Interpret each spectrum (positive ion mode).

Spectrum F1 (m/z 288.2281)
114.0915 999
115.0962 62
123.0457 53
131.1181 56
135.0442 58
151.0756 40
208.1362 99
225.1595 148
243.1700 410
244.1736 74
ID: Neutral losses: C2H7N to 243.1700. Low-mass fragments fit 131.1181 C6H15N2O+, 114.0915 C6H12NO+. Candidate ion formulas, none certain: C14H30N3O3+ (score 0.43, explains 53%). It comes off at 1.3 min.

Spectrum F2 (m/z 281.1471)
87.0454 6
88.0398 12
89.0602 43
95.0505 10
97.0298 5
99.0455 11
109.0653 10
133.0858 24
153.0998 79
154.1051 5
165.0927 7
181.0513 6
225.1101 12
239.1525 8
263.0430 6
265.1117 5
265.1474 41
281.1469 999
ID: Low-mass fragments fit 109.0653 C7H9O+, 89.0602 C4H9O2+, 88.0398 C3H6NO2+. It comes off at 1.5 min.

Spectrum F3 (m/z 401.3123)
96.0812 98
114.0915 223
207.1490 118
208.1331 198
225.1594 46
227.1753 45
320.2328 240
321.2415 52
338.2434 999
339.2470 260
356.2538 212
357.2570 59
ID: Neutral losses: C2H7N to 356.2538. Low-mass fragments fit 114.0915 C6H12NO+, 96.0812 C6H10N+. Candidate ion formulas, none certain: C20H41N4O4+ (score 0.17, explains 80%). It comes off at 1.7 min.

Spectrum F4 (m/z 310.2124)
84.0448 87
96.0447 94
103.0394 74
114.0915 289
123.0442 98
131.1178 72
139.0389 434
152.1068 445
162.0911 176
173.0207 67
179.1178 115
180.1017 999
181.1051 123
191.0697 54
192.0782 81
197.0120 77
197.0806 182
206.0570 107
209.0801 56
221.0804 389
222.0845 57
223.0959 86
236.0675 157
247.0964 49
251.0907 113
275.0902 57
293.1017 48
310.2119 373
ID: Likely formula C16H27N3O3 ([M+H]+, ion C16H28N3O3+). It comes off at 1.8 min.
Peaks: 84.0448 = C4H6NO+; 96.0447 = C5H6NO+; 103.0394 = C4H7O3+; 114.0915 = C6H12NO+ (C10H16N2O2 lost); 123.0442 = C7H7O2+ (C9H21N3O lost); 131.1178 = C6H15N2O+ (C10H13NO2 lost); 139.0389 = C7H7O3+ (C9H21N3 lost); 152.1068 = C9H14NO+ (C7H14N2O2 lost); 162.0911 = C10H12NO+ (C6H16N2O2 lost); 179.1178 = C10H15N2O+ (C6H13NO2 lost); 180.1017 = C10H14NO2+ (C6H14N2O lost); 310.2119 = C16H28N3O3+ (precursor)

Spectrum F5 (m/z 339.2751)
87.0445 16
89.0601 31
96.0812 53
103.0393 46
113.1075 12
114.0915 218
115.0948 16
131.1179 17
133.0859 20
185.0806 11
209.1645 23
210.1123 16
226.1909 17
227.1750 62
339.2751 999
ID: Tentative composition C18H35N4O2+. It comes off at 1.9 min.
Peaks: 87.0445 = C4H7O2+; 96.0812 = C6H10N+; 113.1075 = C6H13N2+; 114.0915 = C6H12NO+; 131.1179 = C6H15N2O+; 209.1645 = C12H21N2O+ (C6H14N2O lost); 226.1909 = C12H24N3O+ (C6H11NO lost); 227.1750 = C12H23N2O2+ (C6H12N2 lost); 339.2751 = C18H35N4O2+ (precursor)

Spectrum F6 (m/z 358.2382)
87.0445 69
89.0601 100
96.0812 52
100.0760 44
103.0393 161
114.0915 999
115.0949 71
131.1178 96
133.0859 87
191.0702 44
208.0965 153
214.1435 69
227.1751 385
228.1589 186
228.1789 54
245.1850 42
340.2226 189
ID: Low-mass fragments fit 133.0859 C6H13O3+, 131.1178 C6H15N2O+, 114.0915 C6H12NO+, 103.0393 C4H7O3+, 96.0812 C6H10N+, 89.0601 C4H9O2+, 87.0445 C4H7O2+. It comes off at 1.9 min.

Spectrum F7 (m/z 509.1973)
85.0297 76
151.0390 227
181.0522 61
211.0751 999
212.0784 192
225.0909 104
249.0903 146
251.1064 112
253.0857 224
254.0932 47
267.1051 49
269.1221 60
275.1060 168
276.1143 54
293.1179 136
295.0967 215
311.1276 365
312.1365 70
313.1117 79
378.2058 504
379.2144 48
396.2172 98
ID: Likely formula C25H32O11 ([M+H]+, ion C25H33O11+). It comes off at 2.0 min.
Peaks: 151.0390 = C8H7O3+; 211.0751 = C14H11O2+; 225.0909 = C15H13O2+; 249.0903 = C17H13O2+; 251.1064 = C17H15O2+; 253.0857 = C16H13O3+; 269.1221 = C10H21O8+; 275.1060 = C19H15O2+; 311.1276 = C19H19O4+ (C6H14O7 lost); 313.1117 = C11H21O10+ (C14H12O lost)

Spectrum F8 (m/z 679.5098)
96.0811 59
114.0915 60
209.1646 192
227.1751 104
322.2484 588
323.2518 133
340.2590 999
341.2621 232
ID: Tentative composition C36H67N6O6+. It comes off at 2.0 min.
Peaks: 96.0811 = C6H10N+; 114.0915 = C6H12NO+; 209.1646 = C12H21N2O+; 227.1751 = C12H23N2O2+; 322.2484 = C18H32N3O2+; 340.2590 = C18H34N3O3+

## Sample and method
Listed for the study as a whole: Homo sapiens, environmental samples
Instrument: Orbitrap (Q-Exactive)
Preparation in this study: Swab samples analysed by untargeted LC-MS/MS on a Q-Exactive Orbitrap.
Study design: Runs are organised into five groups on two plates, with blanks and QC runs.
Run details: material: swab
